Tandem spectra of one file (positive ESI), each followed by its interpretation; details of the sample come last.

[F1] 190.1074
81.0701 11 C6H9+; 93.0699 2; 109.0649 18 C7H9O+; 111.0441 9 C6H7O2+; 120.0808 3; 127.0754 18 C7H11O2+; 137.0598 91 C8H9O2+; 155.0704 46 C8H11O3+; 155.1056 2; 162.0551 100; 173.0810 88 C8H13O4+
-> C8H16NO4+; most likely C8H12O4 as [M+NH4]+. No structure assigned. (p = 0.98). RT = 182 s

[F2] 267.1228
99.0441 27 C5H7O2+; 101.0598 23 C5H9O2+; 107.0856 29 C8H11+; 109.0648 23 C7H9O+; 119.0492 94 C8H7O+; 119.0856 25 C9H11+; 121.1012 18 C9H13+; 123.0805 24 C8H11O+; 135.0807 18 C9H11O+; 149.0963 51 C10H13O+; 167.1069 17 C10H15O2+; 189.1276 27 C13H17O+; 191.1067 27 C12H15O2+; 203.1433 29; 209.1173 100 C12H17O3+; 231.1380 52; 249.1487 58; 267.1218 22 C14H19O5+ precursor
-> Composition C14H19O5+; not identified further. A better scan would help confirm this. (p = 0.97). RT = 315 s

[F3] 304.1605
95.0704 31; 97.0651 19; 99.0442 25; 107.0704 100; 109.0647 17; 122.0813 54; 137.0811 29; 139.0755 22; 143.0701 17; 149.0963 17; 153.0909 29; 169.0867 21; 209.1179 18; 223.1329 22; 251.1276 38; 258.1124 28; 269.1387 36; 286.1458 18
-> Low-mass fragments fit 137.0811 C5H13O4+, 122.0813 C4H12NO3+, 107.0704 C4H11O3+, 99.0442 C5H7O2+, 97.0651 C6H9O+. RT = 329 s

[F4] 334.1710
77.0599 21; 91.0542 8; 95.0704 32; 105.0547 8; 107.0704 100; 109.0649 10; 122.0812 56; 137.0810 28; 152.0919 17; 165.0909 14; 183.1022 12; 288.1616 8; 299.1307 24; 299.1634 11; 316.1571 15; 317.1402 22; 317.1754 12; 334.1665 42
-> Low-mass fragments fit 152.0919 C5H14NO4+, 137.0810 C5H13O4+, 122.0812 C4H12NO3+, 109.0649 C7H9O+, 107.0704 C4H11O3+, 105.0547 C4H9O3+, 91.0542 C7H7+, 77.0599 C3H9O2+. RT = 352 s

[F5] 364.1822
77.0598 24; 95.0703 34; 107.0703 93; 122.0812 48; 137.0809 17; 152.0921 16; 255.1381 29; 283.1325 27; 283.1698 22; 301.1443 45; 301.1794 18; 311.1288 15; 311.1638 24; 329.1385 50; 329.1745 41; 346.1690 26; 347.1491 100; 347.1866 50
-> Low-mass fragments fit 152.0921 C5H14NO4+, 137.0809 C5H13O4+, 122.0812 C4H12NO3+, 107.0703 C4H11O3+, 77.0598 C3H9O2+. RT = 370 s

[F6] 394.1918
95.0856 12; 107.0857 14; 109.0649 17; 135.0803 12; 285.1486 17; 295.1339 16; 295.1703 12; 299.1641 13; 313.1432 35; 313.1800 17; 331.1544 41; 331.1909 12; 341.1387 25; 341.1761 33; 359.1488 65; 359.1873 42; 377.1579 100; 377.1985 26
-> Low-mass fragments fit 135.0803 C9H11O+, 109.0649 C7H9O+, 107.0857 C8H11+, 95.0856 C7H11+. RT = 393 s

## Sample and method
Source given for the study: environmental samples
Acquired on: Q Exactive
Study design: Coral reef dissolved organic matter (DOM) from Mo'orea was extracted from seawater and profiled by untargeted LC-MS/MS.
Setting: coral reef, Mo'orea
Method: Q Exactive LC-MS/MS, PPL extract
Material: seawater DOM (PPL extract)
Title: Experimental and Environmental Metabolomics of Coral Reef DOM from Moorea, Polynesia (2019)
